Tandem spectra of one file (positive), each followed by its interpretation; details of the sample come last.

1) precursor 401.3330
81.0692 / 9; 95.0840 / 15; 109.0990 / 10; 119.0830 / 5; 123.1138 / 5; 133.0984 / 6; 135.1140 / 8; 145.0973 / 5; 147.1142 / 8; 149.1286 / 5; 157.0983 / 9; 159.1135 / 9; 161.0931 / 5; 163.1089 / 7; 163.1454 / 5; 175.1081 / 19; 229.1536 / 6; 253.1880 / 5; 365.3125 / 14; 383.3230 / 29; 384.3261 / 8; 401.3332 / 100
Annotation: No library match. Tentative formulas, best first: C22H45N2O4+ 0.64. Top candidate: [M+H]+ of C22H44N2O4. If C22H45N2O4+: peaks explained: 383.3230 C22H43N2O3+, 365.3125 C22H41N2O2+, 229.1536 C11H21N2O3+, 175.1081 C7H15N2O3+, 149.1286 C6H17N2O2+, 145.0973 C6H13N2O2+, 95.0840 C7H11+, 81.0692 C6H9+. Precursor loses H2O to 383.3230, 2 H2O to 365.3125. RT 8.9 min.

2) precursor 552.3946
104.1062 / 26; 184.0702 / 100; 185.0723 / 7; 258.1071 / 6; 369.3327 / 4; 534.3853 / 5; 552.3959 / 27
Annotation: Composition C28H59NO7P+; not identified further. RT 7.7 min.

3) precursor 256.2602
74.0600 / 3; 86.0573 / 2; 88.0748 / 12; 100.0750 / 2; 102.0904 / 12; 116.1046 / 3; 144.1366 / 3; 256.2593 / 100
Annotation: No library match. Tentative formulas, best first: C16H34NO+ 0.49. RT 7.7 min.

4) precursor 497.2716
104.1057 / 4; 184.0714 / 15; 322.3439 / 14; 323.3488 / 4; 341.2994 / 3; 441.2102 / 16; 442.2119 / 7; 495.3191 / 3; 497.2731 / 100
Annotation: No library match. No formula scored well. Precursor loses C4H8 to 441.2102. Fragments with one fitting formula: 104.1057 C5H14NO+. Often a marker: 104.1057 (choline); isomers are possible. RT 7.8 min.

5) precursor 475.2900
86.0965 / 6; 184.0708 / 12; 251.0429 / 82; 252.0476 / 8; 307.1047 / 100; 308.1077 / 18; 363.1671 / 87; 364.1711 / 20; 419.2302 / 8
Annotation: Tentative composition C28H44O4P+. This scan alone may not settle the call. Much of the strong signal is not assigned to this ion. RT 7.8 min.

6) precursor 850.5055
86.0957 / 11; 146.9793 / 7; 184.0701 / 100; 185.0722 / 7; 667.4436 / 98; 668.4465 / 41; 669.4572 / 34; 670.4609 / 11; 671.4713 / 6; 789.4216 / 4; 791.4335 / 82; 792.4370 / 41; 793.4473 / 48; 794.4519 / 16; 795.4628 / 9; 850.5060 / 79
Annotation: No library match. No formula scored well. Precursor loses C3H9N to 791.4335. Fragments with one fitting formula: 86.0957 C5H12N+. RT 8.3 min.

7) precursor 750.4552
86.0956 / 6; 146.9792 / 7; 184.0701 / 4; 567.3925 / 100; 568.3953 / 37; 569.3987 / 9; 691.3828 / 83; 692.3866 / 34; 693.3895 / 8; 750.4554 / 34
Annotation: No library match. No formula scored well. Precursor loses C3H9N to 691.3828. Fragments with one fitting formula: 86.0956 C5H12N+. RT 8.3 min.

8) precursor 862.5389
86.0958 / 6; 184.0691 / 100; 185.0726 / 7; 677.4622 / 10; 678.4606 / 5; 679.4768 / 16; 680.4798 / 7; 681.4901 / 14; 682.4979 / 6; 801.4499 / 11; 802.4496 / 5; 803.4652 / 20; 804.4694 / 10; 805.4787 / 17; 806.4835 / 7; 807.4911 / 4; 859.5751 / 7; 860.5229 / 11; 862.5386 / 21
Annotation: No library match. No formula scored well. Precursor loses C3H9N to 803.4652. Fragments with one fitting formula: 86.0958 C5H12N+. RT 9.0 min.

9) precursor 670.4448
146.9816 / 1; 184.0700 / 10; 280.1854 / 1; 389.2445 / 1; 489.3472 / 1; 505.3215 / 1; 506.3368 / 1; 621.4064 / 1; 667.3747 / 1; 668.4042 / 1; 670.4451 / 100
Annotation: Tentative composition C36H65NO8P+. This scan alone may not settle the call. RT 8.7 min.

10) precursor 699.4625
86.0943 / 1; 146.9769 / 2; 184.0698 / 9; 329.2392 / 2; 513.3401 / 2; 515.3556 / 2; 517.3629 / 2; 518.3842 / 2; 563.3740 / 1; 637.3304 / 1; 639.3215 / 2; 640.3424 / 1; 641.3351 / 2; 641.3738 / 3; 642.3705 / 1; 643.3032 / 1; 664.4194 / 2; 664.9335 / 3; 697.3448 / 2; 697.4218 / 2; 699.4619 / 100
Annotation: Tentative composition C37H68N2O8P+. This scan alone may not settle the call. RT 8.9 min.

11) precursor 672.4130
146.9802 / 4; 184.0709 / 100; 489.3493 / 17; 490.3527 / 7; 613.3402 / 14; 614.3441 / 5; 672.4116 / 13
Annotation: Tentative composition C33H64NNaO9P+. RT 7.4 min.
Fragment ions: 146.9802 C2H5NaO4P+; 613.3402 C30H55NaO9P+ (loss of C3H9N); 672.4116 C33H64NNaO9P+ precursor

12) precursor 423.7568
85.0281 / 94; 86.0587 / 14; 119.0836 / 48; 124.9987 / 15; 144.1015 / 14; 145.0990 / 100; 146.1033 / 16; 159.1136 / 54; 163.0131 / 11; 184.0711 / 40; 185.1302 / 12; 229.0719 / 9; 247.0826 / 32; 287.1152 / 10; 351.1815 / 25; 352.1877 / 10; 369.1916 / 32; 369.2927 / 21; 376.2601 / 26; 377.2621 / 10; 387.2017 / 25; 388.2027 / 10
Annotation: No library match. No formula scored well. Fragments with one fitting formula: 86.0587 C4H8NO+, 85.0281 C4H5O2+. RT 7.5 min.

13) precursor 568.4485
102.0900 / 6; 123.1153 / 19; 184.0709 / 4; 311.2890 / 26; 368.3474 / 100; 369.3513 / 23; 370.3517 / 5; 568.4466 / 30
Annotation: Tentative composition C33H62NO6+. This scan alone may not settle the call. RT 8.0 min.

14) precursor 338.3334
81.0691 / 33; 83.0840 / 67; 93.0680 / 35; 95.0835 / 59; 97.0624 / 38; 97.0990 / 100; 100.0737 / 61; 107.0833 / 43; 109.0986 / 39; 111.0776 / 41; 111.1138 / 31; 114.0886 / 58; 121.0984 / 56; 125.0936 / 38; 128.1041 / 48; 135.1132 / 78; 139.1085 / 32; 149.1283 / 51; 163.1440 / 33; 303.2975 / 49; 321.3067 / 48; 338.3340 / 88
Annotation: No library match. No formula scored well. Precursor loses NH3 to 321.3067, H2O + NH3 to 303.2975. Fragments with one fitting formula: 83.0840 C6H11+, 81.0691 C6H9+. RT 9.1 min.

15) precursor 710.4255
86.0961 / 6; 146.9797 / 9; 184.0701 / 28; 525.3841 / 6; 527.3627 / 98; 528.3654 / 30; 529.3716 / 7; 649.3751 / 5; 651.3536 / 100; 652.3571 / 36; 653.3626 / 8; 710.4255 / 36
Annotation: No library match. No formula scored well. Precursor loses C3H9N to 651.3536. Fragments with one fitting formula: 86.0961 C5H12N+. RT 7.9 min.

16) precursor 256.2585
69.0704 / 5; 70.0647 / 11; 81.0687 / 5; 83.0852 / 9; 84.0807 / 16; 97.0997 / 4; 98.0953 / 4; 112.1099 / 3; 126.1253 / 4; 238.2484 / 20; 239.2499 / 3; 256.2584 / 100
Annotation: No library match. No formula scored well. Precursor loses H2O to 238.2484. RT 8.7 min.

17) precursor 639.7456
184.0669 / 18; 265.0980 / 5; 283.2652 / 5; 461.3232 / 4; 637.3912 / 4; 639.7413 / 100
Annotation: Likely inorganic or metal-containing ion. This scan alone may not settle the call. RT 9.5 min.

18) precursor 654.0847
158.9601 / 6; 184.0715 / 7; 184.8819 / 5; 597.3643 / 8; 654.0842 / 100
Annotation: Likely inorganic or metal-containing ion. This scan alone may not settle the call. RT 9.5 min.

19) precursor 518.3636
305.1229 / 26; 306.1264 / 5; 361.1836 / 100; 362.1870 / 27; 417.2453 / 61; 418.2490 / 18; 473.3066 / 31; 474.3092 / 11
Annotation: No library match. Tentative formulas, best first: C27H52NO8+ 0.21. Precursor loses C2H7N to 473.3066. RT 9.2 min.

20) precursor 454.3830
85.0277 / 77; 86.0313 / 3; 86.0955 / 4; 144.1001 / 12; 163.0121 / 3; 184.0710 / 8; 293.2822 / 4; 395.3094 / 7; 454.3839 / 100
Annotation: A weak lead: CAR 20:1, C27H52NO4, [M]+. RT 7.6 min.
Fragment ions: 85.0277 C4H5O2+; 86.0955 C5H12N+; 144.1001 C7H14NO2+; 293.2822 C20H37O+ (loss of C7H15NO3); 454.3839 C27H52NO4+ precursor

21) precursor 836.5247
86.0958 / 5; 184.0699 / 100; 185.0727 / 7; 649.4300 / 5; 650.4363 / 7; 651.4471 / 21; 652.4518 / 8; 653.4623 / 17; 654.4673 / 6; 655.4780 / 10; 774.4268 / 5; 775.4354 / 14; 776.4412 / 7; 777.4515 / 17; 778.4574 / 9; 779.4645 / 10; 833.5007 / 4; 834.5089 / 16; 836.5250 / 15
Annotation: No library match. No formula scored well. Precursor loses C3H9N to 777.4515. Fragments with one fitting formula: 86.0958 C5H12N+. RT 8.4 min.

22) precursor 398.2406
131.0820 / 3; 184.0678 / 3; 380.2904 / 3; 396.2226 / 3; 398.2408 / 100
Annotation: Composition C26H33NNaO+; not identified further. Another ion of the same compound would help confirm this. RT 7.5 min.

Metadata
Organism or sample type: Mus musculus
Acquired on: impact
Preparation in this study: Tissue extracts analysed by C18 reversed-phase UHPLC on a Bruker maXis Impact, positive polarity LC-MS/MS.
Method: C18 RP-UHPLC positive maXis Impact
Material: uterus
Accession: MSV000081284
